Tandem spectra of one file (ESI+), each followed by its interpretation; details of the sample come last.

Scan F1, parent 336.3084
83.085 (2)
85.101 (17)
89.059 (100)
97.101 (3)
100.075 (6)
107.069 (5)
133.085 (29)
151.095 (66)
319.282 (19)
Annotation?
[M+NH4]+ of C18H38O4; probably Triethylene Glycol Monododecyl Ether, CCCCCCCCCCCCOCCOCCOCCO or a near isomer. Elutes at 645 s.
Possible structures for C18H38O4 [M+NH4]+ (probability): Triethylene Glycol Monododecyl Ether, CCCCCCCCCCCCOCCOCCOCCO 72% | 2-[2-[2-(10-methylundecoxy)ethoxy]ethoxy]ethanol, CC(C)CCCCCCCCCOCCOCCOCCO 6% | 2-[2-[2-(3-methylundecoxy)ethoxy]ethoxy]ethanol, CCCCCCCCC(C)CCOCCOCCOCCO 5% | 2-[2-[2-(9-methylundecoxy)ethoxy]ethoxy]ethanol, CCC(C)CCCCCCCCOCCOCCOCCO 4% | 2-[2-[2-(5-methylundecoxy)ethoxy]ethoxy]ethanol, CCCCCCC(C)CCCCOCCOCCOCCO 3% | none of these 10%

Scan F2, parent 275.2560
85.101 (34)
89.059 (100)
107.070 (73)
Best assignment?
[M+H]+ of C16H34O3; probably 2-(2-dodecoxyethoxy)ethanol, CCCCCCCCCCCCOCCOCCO or a near isomer. Class: Organooxygen compounds. Elutes at 646 s.
Possible structures for C16H34O3 [M+H]+ (probability): 2-(2-dodecoxyethoxy)ethanol, CCCCCCCCCCCCOCCOCCO 76% | none of these 24%

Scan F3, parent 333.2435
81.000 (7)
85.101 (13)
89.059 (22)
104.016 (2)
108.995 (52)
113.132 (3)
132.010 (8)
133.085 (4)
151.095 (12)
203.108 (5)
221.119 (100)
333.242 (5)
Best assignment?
Formula candidates: C18H37O3S+ 0.81. Top candidate: [M+H]+ of C18H36O3S. Low-mass fragments fit 89.059 C4H9O2+, 85.101 C6H13+. Commonly read as 89.059 (polyethylene glycol unit), though other structures fit. Elutes at 646 s.

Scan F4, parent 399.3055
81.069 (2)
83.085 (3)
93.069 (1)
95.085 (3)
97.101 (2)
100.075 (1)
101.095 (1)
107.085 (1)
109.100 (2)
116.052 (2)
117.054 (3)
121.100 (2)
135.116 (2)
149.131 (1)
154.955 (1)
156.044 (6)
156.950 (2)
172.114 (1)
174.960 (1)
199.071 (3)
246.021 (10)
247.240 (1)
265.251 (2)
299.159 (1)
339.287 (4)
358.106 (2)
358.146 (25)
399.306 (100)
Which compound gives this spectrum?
Ion formula C21H44NaO5+; adduct and structure open. Another ion of the same compound would help confirm this. Elutes at 647 s.

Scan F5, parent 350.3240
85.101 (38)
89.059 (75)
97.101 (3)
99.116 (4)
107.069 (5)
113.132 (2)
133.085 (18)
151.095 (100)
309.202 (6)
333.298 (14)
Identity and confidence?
Tentatively 2-[2-(2-tridecoxyethoxy)ethoxy]ethanol, CCCCCCCCCCCCCOCCOCCOCCO or a related isomer (C19H40O4, [M+NH4]+). Elutes at 647 s.
Possible structures for C19H40O4 [M+NH4]+ (probability): 2-[2-(2-tridecoxyethoxy)ethoxy]ethanol, CCCCCCCCCCCCCOCCOCCOCCO 57% | none of these 43%

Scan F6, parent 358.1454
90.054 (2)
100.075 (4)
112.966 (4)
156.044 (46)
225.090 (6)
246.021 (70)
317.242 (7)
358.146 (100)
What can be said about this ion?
Best ion formula, uncertain: C15H29NNaO3S2+. Elutes at 647 s.

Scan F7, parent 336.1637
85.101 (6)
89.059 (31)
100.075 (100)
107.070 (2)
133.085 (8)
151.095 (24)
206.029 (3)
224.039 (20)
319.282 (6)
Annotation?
Formula candidates: C14H26NO8+ 0.15; C15H30NO3S2+ 0.11. Low-mass fragments fit 151.095 C6H15O4+, 100.075 C5H10NO+, 89.059 C4H9O2+. Commonly read as 89.059 (polyethylene glycol unit), though other structures fit. Elutes at 648 s.

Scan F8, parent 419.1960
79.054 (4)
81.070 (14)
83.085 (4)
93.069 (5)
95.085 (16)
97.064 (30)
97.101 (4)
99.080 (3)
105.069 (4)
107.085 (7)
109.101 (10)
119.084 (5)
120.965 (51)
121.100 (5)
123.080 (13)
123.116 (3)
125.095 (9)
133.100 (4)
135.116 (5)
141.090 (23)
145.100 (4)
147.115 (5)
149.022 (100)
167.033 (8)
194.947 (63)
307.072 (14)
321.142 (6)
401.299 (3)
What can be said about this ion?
Low-mass fragments fit 141.090 C8H13O2+, 97.064 C6H9O+, 95.085 C7H11+. Elutes at 648 s.

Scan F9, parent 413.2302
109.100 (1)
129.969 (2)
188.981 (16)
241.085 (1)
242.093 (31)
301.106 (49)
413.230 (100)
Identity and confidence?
C20H38NaO5S+; most likely C20H38O5S as [M+Na]+. No structure assigned. Elutes at 653 s.
Possible structures for C20H38O5S [M+Na]+ (probability): CCCCC(CC)COC(=O)CS(=O)CC(=O)OCC(CC)CCCC (in silico) 11% | none of these 89%

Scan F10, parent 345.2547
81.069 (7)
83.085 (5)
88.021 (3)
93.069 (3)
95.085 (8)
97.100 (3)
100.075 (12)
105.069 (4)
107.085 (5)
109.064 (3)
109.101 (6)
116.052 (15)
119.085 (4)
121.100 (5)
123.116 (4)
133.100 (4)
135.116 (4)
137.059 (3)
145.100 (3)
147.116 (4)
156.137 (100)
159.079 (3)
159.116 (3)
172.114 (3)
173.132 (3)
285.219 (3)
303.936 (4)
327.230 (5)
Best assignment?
Formula candidates: C18H37N2O2S+ 0.19. Low-mass fragments fit 156.137 C9H18NO+, 100.075 C5H10NO+, 95.085 C7H11+. Elutes at 658 s.

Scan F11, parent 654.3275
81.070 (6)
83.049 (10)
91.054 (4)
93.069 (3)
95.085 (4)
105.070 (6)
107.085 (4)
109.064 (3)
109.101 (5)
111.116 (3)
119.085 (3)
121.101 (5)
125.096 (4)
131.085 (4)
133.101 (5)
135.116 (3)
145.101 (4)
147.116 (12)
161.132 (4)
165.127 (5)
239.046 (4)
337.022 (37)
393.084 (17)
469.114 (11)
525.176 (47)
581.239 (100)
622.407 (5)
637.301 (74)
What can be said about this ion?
[M+NH4]+ of C33H50O8P2; best candidate, uncertain: CC(C)(C)c1ccc(OP2(=O)OCC3(CO2)COP(=O)(Oc2ccc(C(C)(C)C)cc2C(C)(C)C)OC3)c(C(C)(C)C)c1. Elutes at 660 s.
Possible structures for C33H50O8P2 [M+NH4]+ (probability): CC(C)(C)c1ccc(OP2(=O)OCC3(CO2)COP(=O)(Oc2ccc(C(C)(C)C)cc2C(C)(C)C)OC3)c(C(C)(C)C)c1 63% | none of these 37%

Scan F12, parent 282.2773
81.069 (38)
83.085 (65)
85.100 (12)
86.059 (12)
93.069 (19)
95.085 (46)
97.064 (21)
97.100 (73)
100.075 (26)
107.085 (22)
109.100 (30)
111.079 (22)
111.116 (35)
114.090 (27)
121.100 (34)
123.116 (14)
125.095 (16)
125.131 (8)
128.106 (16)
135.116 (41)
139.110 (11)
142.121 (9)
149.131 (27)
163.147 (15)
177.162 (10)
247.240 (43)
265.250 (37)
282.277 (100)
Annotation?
Tentatively the lipid FA 18:1 amide (C18H35NO, [M+H]+). Elutes at 661 s.

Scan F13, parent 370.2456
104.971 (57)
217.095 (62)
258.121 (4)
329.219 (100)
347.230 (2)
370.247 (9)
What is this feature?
Best ion formula, uncertain: C18H38NNaO3P+. Elutes at 664 s.

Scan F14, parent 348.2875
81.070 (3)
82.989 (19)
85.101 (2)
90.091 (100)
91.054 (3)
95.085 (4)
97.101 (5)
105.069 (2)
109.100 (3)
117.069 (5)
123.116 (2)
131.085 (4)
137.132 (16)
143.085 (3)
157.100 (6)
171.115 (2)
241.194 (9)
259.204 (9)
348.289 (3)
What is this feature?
Best ion formula, uncertain: C22H38NO2+. Elutes at 665 s.

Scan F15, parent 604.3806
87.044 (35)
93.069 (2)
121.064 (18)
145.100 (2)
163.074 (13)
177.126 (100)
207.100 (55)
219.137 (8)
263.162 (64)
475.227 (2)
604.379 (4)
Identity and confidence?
[M+NH4]+ of C34H50O8, probably Cc1cc(CCC(=O)OCCOCCOCCOC(=O)CCc2cc(C)c(O)c(C(C)(C)C)c2)cc(C(C)(C)C)c1O. Class: Benzene and substituted derivatives. Elutes at 666 s.
Possible structures for C34H50O8 [M+NH4]+ (probability): Cc1cc(CCC(=O)OCCOCCOCCOC(=O)CCc2cc(C)c(O)c(C(C)(C)C)c2)cc(C(C)(C)C)c1O 84% | none of these 16%

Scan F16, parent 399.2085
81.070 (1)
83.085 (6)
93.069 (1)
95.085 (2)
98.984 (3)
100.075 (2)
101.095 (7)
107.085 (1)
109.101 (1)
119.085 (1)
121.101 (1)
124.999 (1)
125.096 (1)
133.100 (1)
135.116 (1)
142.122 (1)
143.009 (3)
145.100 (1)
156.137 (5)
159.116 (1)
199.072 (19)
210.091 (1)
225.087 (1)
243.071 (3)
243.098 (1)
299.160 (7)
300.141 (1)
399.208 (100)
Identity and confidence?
Low-mass fragments fit 156.137 C9H18NO+, 101.095 C6H13O+, 83.085 C6H11+. Elutes at 668 s.

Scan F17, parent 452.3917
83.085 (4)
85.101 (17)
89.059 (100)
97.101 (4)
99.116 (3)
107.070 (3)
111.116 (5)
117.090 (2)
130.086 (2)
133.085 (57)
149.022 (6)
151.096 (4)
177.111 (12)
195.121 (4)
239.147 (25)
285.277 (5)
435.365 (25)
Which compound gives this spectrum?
Tentatively CCCCCCCCCCCCCCOCCOCCOCCOCCOCCO or a related isomer (C24H50O6, [M+NH4]+). Elutes at 670 s.
Possible structures for C24H50O6 [M+NH4]+ (probability): CCCCCCCCCCCCCCOCCOCCOCCOCCOCCO 54% | none of these 46%

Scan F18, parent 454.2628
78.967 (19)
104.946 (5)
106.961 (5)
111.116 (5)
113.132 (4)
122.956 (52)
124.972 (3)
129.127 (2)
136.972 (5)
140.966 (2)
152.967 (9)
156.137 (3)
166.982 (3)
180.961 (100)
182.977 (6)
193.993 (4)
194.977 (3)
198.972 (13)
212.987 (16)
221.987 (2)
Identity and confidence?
Formula candidates: C21H44NO5S2+ 0.17. Elutes at 684 s.

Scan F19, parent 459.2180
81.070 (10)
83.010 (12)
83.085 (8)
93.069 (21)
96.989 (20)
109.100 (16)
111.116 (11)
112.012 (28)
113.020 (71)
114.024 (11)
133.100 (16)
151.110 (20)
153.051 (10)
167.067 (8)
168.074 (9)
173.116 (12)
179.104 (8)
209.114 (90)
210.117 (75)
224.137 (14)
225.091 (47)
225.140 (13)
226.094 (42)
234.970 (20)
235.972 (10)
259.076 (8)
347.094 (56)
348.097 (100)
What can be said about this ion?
Low-mass fragments fit 151.110 C10H15O+, 109.100 C8H13+, 93.069 C7H9+. Elutes at 685 s.

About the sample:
Source given for the study: environmental samples
Instrument: Q Exactive
Preparation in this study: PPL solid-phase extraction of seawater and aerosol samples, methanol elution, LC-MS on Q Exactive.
Study design: Non-targeted metabolomics of solid-phase extracted dissolved organic matter from seawater and sea spray aerosol produced in a marine aerosol reactor tank during induced phytoplankton blooms. Samples come from several bloom stages and blanks.
Extract: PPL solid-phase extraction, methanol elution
Time: bloom 1
Project: IIN - MART2018 Sea Spray Aerosol
